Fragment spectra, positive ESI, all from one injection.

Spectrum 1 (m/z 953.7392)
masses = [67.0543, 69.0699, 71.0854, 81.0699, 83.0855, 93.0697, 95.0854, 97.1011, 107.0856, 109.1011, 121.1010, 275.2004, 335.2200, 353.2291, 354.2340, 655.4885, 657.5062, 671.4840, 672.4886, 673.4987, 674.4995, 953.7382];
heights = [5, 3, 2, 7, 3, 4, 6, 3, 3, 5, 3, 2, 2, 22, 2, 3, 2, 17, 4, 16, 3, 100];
ion = ["C5H7+", "C5H9+", "C5H11+", "C6H9+", "C6H11+", "C7H9+", "C7H11+", "C7H13+", "C8H11+", "C8H13+", "C9H13+", "C18H27O2+", "", "C18H34NaO5+", "", "C39H68NaO6+", "", "C39H68NaO7+", "", "C39H70NaO7+", "", "C57H102NaO9+ (precursor)"]
Result: Tentative composition C57H102NaO9+. Retention 10.8 min.

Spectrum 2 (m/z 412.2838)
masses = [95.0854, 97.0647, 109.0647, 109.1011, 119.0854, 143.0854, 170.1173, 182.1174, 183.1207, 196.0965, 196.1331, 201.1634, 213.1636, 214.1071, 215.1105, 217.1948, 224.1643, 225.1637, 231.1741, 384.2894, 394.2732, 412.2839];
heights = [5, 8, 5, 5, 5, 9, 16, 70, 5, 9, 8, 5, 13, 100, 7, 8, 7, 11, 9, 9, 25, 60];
ion = ["C7H11+", "C6H9O+", "C7H9O+", "C8H13+", "C9H11+", "C11H11+", "C9H16NO2+", "C10H16NO2+", "", "C10H14NO3+", "C11H18NO2+", "C15H21+", "C16H21+", "", "", "C16H25+", "C13H22NO2+", "C17H21+", "C16H23O+", "C25H38NO2+ (CO lost)", "C26H36NO2+ (H2O lost)", "C26H38NO3+ (precursor)"]
Result: The ion is C26H38NO3+. Retention 10.8 min.

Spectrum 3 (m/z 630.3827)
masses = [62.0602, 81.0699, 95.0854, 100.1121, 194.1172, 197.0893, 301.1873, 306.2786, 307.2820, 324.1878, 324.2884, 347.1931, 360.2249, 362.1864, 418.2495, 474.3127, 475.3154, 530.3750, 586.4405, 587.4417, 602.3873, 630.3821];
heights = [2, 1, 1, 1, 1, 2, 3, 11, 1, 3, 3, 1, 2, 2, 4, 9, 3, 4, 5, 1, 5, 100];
ion = ["C2H8NO+", "C6H9+", "C7H11+", "C6H14N+", "C11H16NO2+", "C7H14N2NaO3+", "C13H25N4O4+", "C20H36NO+", "", "C11H26N5O6+", "C20H38NO2+", "", "", "", "C28H34O3+•", "", "", "", "", "", "C30H53N5NaO6+ (CO lost)", "C31H53N5NaO7+ (precursor)"]
Result: C31H53N5NaO7+; most likely C31H53N5O7 as [M+Na]+. No structure assigned. This scan alone may not settle the call. Retention 10.8 min.

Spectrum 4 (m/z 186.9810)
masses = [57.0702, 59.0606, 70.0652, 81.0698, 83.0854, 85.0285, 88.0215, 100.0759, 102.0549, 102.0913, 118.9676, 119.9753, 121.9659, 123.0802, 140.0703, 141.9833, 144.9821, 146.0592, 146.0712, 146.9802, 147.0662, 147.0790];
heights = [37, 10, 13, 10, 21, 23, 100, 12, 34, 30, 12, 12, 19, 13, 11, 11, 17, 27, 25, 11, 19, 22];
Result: Likely inorganic or metal-containing ion. This scan alone may not settle the call. Retention 10.8 min.

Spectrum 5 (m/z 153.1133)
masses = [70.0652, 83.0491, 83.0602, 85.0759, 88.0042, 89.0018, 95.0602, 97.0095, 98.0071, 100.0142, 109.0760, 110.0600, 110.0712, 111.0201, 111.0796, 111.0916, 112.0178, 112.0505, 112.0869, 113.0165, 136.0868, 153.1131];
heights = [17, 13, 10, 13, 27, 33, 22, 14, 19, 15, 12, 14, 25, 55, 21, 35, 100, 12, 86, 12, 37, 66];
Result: The ion is C7H13N4+. Retention 10.7 min.

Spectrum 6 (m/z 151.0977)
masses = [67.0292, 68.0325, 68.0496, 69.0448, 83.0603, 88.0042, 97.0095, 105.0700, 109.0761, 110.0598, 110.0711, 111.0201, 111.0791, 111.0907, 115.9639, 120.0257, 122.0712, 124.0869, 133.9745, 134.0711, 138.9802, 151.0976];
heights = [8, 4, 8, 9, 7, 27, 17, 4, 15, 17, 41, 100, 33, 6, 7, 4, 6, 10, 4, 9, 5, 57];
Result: Tentative composition C7H11N4+. Retention 10.7 min.

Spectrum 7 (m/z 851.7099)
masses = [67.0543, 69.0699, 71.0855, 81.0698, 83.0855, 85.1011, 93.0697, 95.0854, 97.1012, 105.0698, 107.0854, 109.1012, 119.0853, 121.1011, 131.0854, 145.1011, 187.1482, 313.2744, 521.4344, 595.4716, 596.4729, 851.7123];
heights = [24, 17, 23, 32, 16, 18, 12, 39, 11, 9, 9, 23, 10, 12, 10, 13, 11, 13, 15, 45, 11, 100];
ion = ["C5H7+", "C5H9+", "C5H11+", "C6H9+", "C6H11+", "C6H13+", "C7H9+", "C7H11+", "C7H13+", "C8H9+", "C8H11+", "C8H13+", "C9H11+", "C9H13+", "C10H11+", "C11H13+", "C14H19+", "C19H37O3+", "C36H57O2+", "C39H63O4+", "", "C55H95O6+ (precursor)"]
Result: Tentative composition C55H95O6+. Retention 10.7 min.

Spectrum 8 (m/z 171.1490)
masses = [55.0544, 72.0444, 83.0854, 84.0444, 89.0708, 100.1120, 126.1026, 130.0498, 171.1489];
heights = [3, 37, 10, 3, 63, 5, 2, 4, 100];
ion = ["C4H7+", "C3H6NO+ (C6H13N lost)", "C6H11+ (C3H8N2O lost)", "C4H6NO+ (C5H13N lost)", "C3H9N2O+ (C6H10 lost)", "C6H14N+ (C3H5NO lost)", "", "", "C9H19N2O+ (precursor)"]
Result: C9H19N2O+; most likely C9H18N2O as [M+H]+. No structure assigned. Retention 10.7 min.
Candidates for C9H18N2O [M+H]+, with the chance of each: 0.27 3-Cyclohexyl-1,1-dimethylurea, CN(C)C(=O)NC1CCCCC1; 0.73 not listed

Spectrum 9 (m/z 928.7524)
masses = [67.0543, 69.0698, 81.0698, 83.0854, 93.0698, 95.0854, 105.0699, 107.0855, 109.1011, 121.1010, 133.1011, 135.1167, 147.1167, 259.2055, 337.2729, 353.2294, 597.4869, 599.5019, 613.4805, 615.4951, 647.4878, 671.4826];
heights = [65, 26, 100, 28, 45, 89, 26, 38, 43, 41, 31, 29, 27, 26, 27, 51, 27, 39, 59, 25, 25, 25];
ion = ["C5H7+", "C5H9+", "C6H9+", "C6H11+", "C7H9+", "C7H11+", "C8H9+", "C8H11+", "C8H13+", "C9H13+", "C10H13+", "C10H15+", "C11H15+", "C18H27O+", "C21H37O3+", "C18H34NaO5+", "", "", "C37H66NaO5+", "C37H68NaO5+", "C39H67O7+", ""]
Result: Tentative composition C55H103NNaO8+. Another ion of the same compound would help confirm this. Retention 10.7 min.

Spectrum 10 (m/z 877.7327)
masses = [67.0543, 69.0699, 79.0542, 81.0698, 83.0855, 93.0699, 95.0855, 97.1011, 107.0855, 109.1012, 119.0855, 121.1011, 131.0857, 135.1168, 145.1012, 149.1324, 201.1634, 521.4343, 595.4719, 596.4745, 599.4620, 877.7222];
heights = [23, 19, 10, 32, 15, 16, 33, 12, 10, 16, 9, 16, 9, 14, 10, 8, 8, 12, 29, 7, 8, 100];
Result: Fragments with one fitting formula: 149.1324 C11H17+, 145.1012 C11H13+, 135.1168 C10H15+, 131.0857 C10H11+, 121.1011 C9H13+, 119.0855 C9H11+, 109.1012 C8H13+, 107.0855 C8H11+, 97.1011 C7H13+, 95.0855 C7H11+, 93.0699 C7H9+, 83.0855 C6H11+, 81.0698 C6H9+, 79.0542 C6H7+, 69.0699 C5H9+, 67.0543 C5H7+. Retention 10.7 min.

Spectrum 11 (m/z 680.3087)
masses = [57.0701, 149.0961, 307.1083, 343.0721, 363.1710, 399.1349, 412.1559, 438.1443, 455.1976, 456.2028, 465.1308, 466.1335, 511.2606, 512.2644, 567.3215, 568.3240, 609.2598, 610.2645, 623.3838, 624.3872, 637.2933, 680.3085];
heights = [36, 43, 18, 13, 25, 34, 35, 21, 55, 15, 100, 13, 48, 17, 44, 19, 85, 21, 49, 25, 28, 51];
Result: Fragments with one fitting formula: 149.0961 C10H13O+, 57.0701 C4H9+. Retention 10.7 min.

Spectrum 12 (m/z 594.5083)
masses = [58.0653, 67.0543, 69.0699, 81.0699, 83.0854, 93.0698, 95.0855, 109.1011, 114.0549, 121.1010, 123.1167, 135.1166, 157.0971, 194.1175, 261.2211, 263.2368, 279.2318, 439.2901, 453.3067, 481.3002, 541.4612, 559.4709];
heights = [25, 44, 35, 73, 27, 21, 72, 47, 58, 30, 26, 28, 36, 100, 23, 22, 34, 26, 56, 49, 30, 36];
ion = ["", "C5H7+", "C5H9+", "C6H9+", "C6H11+", "C7H9+", "C7H11+", "C8H13+", "", "C9H13+", "C9H15+", "C10H15+", "", "C11H16NO2+", "C18H29O+", "C18H31O+", "C18H31O2+", "", "", "", "C36H61O3+ (2 H2O + NH3 lost)", "C36H63O4+ (H2O + NH3 lost)"]
Result: Tentative composition C36H68NO5+. Retention 10.6 min.

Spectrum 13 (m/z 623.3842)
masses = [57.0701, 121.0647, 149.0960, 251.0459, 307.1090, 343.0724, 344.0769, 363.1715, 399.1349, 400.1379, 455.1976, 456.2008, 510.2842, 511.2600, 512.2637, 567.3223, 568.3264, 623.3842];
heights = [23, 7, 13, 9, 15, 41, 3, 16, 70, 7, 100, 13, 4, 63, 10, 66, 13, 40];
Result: Neutral losses: C4H8 to 567.3223. Fragments with one fitting formula: 149.0960 C10H13O+, 121.0647 C8H9O+, 57.0701 C4H9+. Ranked ion formulas (unconfirmed): C38H56O5P+ (score 0.09, explains 80%). Retention 10.7 min.

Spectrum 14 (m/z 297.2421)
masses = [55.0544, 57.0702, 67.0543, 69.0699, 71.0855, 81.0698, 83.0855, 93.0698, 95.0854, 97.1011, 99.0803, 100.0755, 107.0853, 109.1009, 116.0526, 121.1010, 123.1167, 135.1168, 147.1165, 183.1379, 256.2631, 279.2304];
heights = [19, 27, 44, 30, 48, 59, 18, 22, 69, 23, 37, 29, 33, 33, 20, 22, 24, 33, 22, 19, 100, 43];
ion = ["C4H7+", "C4H9+", "C5H7+", "C5H9+", "C5H11+", "C6H9+", "C6H11+", "C7H9+", "C7H11+", "C7H13+", "C6H11O+", "", "C8H11+", "C8H13+", "", "C9H13+", "C9H15+", "C10H15+", "C11H15+", "C11H19O2+", "", ""]
Result: The ion is C18H33O3+. Retention 10.8 min.

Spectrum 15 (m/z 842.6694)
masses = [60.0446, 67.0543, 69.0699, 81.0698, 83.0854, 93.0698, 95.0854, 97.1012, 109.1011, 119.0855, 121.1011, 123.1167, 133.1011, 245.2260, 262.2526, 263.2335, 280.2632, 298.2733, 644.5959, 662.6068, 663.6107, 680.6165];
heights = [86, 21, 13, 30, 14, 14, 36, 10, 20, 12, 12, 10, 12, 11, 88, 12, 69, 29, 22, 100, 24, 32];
ion = ["C2H6NO+", "C5H7+", "C5H9+", "C6H9+", "C6H11+", "C7H9+", "C7H11+", "C7H13+", "C8H13+", "C9H11+", "C9H13+", "C9H15+", "C10H13+", "C18H29+", "C18H32N+", "", "C18H34NO+", "C18H36NO2+", "C42H78NO3+", "C42H80NO4+", "", "C42H82NO5+"]
Result: Probably HexCer 42:2;O4, C48H91NO10, as [M+H]+. Retention 10.8 min.

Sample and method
Organism or sample type: Alternaria
Instrument: Q Exactive
Time: 3 weeks
Extract: ethyl acetate
Material: fungal culture extract
Method: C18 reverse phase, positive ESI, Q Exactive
Project: Chemical and Genetic Fungal Diversity
Accession: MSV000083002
